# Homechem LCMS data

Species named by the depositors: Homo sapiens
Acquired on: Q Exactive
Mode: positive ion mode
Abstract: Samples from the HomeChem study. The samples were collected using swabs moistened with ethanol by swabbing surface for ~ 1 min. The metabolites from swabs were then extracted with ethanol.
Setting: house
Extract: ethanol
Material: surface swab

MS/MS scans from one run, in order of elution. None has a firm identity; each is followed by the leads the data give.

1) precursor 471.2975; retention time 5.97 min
strong (>30%): 89.0597 [C4H9O2+] 133.0857 [C6H13O3+]
medium (5-30%): 83.0854 [C6H11+] 85.1011 [C6H13+] 95.0854 [C7H11+] 97.1009 [C7H13+] 151.0960 [C6H15O4+] 177.1118 [C8H17O4+] 195.1223 [C8H19O5+] 391.3407 [C22H47O5+ (SO3 lost)]
Assignment: [M+H]+ of C22H46O8S; a weak lead is CCCCCCCCCCCCCCOCCOCCOCCOCCOS(=O)(=O)O or something close to it. Likely class: Organic sulfuric acids and derivatives. (p = 0.52).
Possible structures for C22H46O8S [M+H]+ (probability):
- CCCCCCCCCCCCCCOCCOCCOCCOCCOS(=O)(=O)O (52%)
- other (48%)

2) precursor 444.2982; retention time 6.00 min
strong (>30%): 89.0596 [C4H9O2+] 151.0963 [C6H15O4+] 347.3149 [C20H43O4+ (H3NO3S lost)]
medium (5-30%): 85.1011 [C6H13+] 107.0700 [C4H11O3+] 121.0646 [C8H9O+] 133.0857 [C6H13O3+]
weak (<5%): 97.1012 [C7H13+] 165.0907 [C10H13O2+] 315.1790
Assignment: [M+NH4]+ of C20H42O7S; probably 2-[2-(2-tetradecoxyethoxy)ethoxy]ethyl hydrogen sulfate, CCCCCCCCCCCCCCOCCOCCOCCOS(=O)(=O)O or a near isomer. Likely class: Organic sulfuric acids and derivatives. (p = 0.71).
Possible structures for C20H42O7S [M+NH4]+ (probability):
- 2-[2-(2-tetradecoxyethoxy)ethoxy]ethyl hydrogen sulfate, CCCCCCCCCCCCCCOCCOCCOCCOS(=O)(=O)O (71%)
- other (29%)

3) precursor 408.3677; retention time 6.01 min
strong (>30%): 89.0596 133.0856
medium (5-30%): 85.1011 [C6H13+] 177.1117 195.1223 [C8H19O5+] 391.3410 [C22H47O5+ (NH3 lost)]
weak (<5%): 83.0855 97.1011 107.0701 [C4H11O3+] 151.0964 [C6H15O4+]
Assignment: [M+NH4]+ of C22H46O5; a weak lead is 2-[2-[2-(2-tetradecoxyethoxy)ethoxy]ethoxy]ethanol, CCCCCCCCCCCCCCOCCOCCOCCOCCO or something close to it. Likely class: Organooxygen compounds. (p = 0.69).
Possible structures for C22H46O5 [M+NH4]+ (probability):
- 2-[2-[2-(2-tetradecoxyethoxy)ethoxy]ethoxy]ethanol, CCCCCCCCCCCCCCOCCOCCOCCOCCO (69%)
- other (31%)

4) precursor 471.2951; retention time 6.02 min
strong (>30%): 89.0596 [C4H9O2+]
medium (5-30%): 81.0698 [C6H9+] 83.0855 [C6H11+] 85.1011 [C6H13+] 93.0698 [C7H9+] 109.1009 [C8H13+] 121.0646 [C8H9O+] 133.0856 [C6H13O3+] 195.1226 [C8H19O5+] 391.3414
Assignment: Tentative composition C25H43O8+. Another ion of the same compound would help confirm this. (p = 0.50)

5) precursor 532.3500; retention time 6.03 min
strong (>30%): 89.0596 [C4H9O2+] 133.0856 [C6H13O3+] 435.3671 [C24H51O6+ (H3NO3S lost)]
medium (5-30%): 85.1011 [C6H13+] 177.1119 [C8H17O4+] 239.1485 [C10H23O6+] 285.2784 [C18H37O2+]
weak (<5%): 83.0855 97.1011 [C7H13+] 151.0961
Assignment: [M+NH4]+ of C24H50O9S; a weak lead is CCCCCCCCCCCCCCOCCOCCOCCOCCOCCOS(=O)(=O)O or something close to it. Likely class: Organic sulfuric acids and derivatives. (p = 0.58).
Possible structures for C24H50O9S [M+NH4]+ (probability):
- CCCCCCCCCCCCCCOCCOCCOCCOCCOCCOS(=O)(=O)O (58%)
- other (42%)

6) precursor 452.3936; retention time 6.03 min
strong (>30%): 89.0596 133.0857
medium (5-30%): 85.1011 [C6H13+] 177.1117 239.1485 [C10H23O6+] 435.3671 [C24H51O6+ (NH3 lost)]
weak (<5%): 83.0855 97.1011 151.0961 285.2784
Assignment: [M+NH4]+ of C24H50O6; a weak lead is CCCCCCCCCCCCCCOCCOCCOCCOCCOCCO or something close to it. Likely class: Organooxygen compounds. (p = 0.54).
Possible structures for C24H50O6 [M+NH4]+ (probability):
- CCCCCCCCCCCCCCOCCOCCOCCOCCOCCO (54%)
- other (46%)

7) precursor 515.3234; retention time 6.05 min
strong (>30%): 89.0596 [C4H9O2+] 133.0857 [C6H13O3+]
medium (5-30%): 85.1012 [C6H13+] 97.1012 [C7H13+] 177.1118 [C8H17O4+] 239.1488 [C10H23O6+] 258.2789 435.3674 [C24H51O6+ (SO3 lost)]
weak (<5%): 83.0855 285.2800
Assignment: [M+H]+ of C24H50O9S; a weak lead is CCCCCCCCCCCCCCOCCOCCOCCOCCOCCOS(=O)(=O)O or something close to it. Likely class: Organic sulfuric acids and derivatives. (p = 0.63).
Possible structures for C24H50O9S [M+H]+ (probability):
- CCCCCCCCCCCCCCOCCOCCOCCOCCOCCOS(=O)(=O)O (63%)
- other (37%)

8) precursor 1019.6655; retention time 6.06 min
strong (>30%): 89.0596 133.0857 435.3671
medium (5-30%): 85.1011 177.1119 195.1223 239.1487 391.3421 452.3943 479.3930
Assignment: Low-mass fragments fit 133.0857 C6H13O3+, 89.0596 C4H9O2+, 85.1011 C6H13+.

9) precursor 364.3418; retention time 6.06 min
strong (>30%): 89.0596 151.0963 [C6H15O4+]
medium (5-30%): 85.1011 [C6H13+] 107.0698 [C4H11O3+] 133.0857 347.3157 [C20H43O4+ (NH3 lost)]
Assignment: [M+NH4]+ of C20H42O4; a weak lead is 2-[2-(2-tetradecoxyethoxy)ethoxy]ethanol, CCCCCCCCCCCCCCOCCOCCOCCO or something close to it. Likely class: Organooxygen compounds. (p = 0.61).
Possible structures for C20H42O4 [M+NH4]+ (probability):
- 2-[2-(2-tetradecoxyethoxy)ethoxy]ethanol, CCCCCCCCCCCCCCOCCOCCOCCO (61%)
- other (39%)

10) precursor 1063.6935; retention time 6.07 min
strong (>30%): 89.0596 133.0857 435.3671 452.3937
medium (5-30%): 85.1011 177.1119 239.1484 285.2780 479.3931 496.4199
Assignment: Low-mass fragments fit 133.0857 C6H13O3+, 89.0596 C4H9O2+, 85.1011 C6H13+.

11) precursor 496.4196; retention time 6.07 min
strong (>30%): 89.0596 133.0857
medium (5-30%): 85.1011 [C6H13+] 177.1118 283.1746 [C12H27O7+] 479.3933 [C26H55O7+ (NH3 lost)]
weak (<5%): 83.0855 87.0439 97.1010 285.2782
Assignment: [M+NH4]+ of C26H54O7; a weak lead is 3,6,9,12,15,18-Hexaoxadotriacontan-1-ol, CCCCCCCCCCCCCCOCCOCCOCCOCCOCCOCCO or something close to it. Likely class: Organooxygen compounds. (p = 0.59).
Possible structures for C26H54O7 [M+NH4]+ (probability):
- 3,6,9,12,15,18-Hexaoxadotriacontan-1-ol, CCCCCCCCCCCCCCOCCOCCOCCOCCOCCOCCO (59%)
- other (41%)

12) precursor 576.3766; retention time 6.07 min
strong (>30%): 89.0596 [C4H9O2+] 133.0857 [C6H13O3+] 479.3932 [C26H55O7+ (H3NO3S lost)]
medium (5-30%): 85.1011 [C6H13+] 97.1011 [C7H13+] 177.1118 [C8H17O4+] 283.1747 [C12H27O7+] 285.2783 [C18H37O2+] 496.4193
weak (<5%): 83.0856 [C6H11+]
Assignment: [M+NH4]+ of C26H54O10S; a weak lead is CCCCCCCCCCCCCCOCCOCCOCCOCCOCCOCCOS(=O)(=O)O or something close to it. Likely class: Organic sulfuric acids and derivatives. (p = 0.54).
Possible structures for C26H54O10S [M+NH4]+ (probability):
- CCCCCCCCCCCCCCOCCOCCOCCOCCOCCOCCOS(=O)(=O)O (54%)
- other (46%)

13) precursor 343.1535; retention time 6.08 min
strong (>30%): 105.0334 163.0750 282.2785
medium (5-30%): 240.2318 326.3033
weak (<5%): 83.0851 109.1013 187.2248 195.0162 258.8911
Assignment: Tentative composition C20H23O5+.

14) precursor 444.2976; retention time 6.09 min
strong (>30%): 89.0596 [C4H9O2+] 151.0962 [C6H15O4+] 347.3149 [C20H43O4+ (H3NO3S lost)]
medium (5-30%): 85.1011 [C6H13+] 107.0700 [C4H11O3+] 133.0856 [C6H13O3+]
weak (<5%): 83.0855 97.1010 121.0647 [C8H9O+] 315.1798
Assignment: [M+NH4]+ of C20H42O7S; probably 2-[2-(2-tetradecoxyethoxy)ethoxy]ethyl hydrogen sulfate, CCCCCCCCCCCCCCOCCOCCOCCOS(=O)(=O)O or a near isomer. Likely class: Organic sulfuric acids and derivatives. (p = 0.71).
Possible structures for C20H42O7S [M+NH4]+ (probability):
- 2-[2-(2-tetradecoxyethoxy)ethoxy]ethyl hydrogen sulfate, CCCCCCCCCCCCCCOCCOCCOCCOS(=O)(=O)O (71%)
- other (29%)

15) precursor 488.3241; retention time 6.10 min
strong (>30%): 89.0596 [C4H9O2+] 133.0856 [C6H13O3+] 195.1223 [C8H19O5+] 391.3410 [C22H47O5+ (H3NO3S lost)]
medium (5-30%): 85.1011 [C6H13+] 107.0700 [C4H11O3+] 151.0962 [C6H15O4+] 177.1117 [C8H17O4+]
weak (<5%): 97.1011 285.2779
Assignment: [M+NH4]+ of C22H46O8S; probably CCCCCCCCCCCCCCOCCOCCOCCOCCOS(=O)(=O)O or a near isomer. Likely class: Organic sulfuric acids and derivatives. (p = 0.74).
Possible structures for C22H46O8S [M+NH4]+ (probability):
- CCCCCCCCCCCCCCOCCOCCOCCOCCOS(=O)(=O)O (74%)
- other (26%)
